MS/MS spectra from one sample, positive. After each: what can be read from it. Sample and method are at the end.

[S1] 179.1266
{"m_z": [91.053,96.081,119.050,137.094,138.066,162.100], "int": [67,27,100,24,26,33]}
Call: Neutral losses: NH3 to 162.100. Small ions: 96.081 C6H10N+. Retention 586 s.

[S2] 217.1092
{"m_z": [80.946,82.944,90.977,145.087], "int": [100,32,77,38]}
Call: Reads as inorganic or metal-containing ion. A better scan would help confirm this. Retention 593 s.

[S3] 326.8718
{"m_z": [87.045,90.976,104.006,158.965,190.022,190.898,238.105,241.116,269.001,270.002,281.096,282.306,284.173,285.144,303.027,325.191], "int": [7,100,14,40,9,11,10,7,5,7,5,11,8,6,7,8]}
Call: Reads as inorganic or metal-containing ion. A better scan would help confirm this. Retention 596 s.

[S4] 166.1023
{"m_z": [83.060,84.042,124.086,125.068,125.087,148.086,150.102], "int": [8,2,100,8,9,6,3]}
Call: Unassigned. Retention 599 s.

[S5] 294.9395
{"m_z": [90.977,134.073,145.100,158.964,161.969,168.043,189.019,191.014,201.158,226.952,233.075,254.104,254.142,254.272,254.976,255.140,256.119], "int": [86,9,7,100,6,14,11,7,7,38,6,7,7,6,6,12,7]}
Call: Probably not a sample metabolite as such: salt cluster ion, C4O4F6Na3+. Retention 609 s.

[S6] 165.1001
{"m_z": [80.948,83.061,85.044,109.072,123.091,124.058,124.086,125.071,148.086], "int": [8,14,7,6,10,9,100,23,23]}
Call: Small ions: 124.086 C6H10N3+, 123.091 C7H11N2+, 83.061 C4H7N2+. Retention 609 s.

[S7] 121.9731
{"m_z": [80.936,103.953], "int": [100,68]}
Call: Reads as inorganic or metal-containing ion. Retention 615 s.

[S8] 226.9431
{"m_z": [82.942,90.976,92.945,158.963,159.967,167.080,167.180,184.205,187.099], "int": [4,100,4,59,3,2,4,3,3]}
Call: Reads as inorganic or metal-containing ion. A better scan would help confirm this. Retention 625 s.

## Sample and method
Study organism: Homo sapiens
Instrument: maXis
Study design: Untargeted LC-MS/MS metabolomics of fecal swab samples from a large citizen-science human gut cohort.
Dataset: AmericanGut3K dataset
Repository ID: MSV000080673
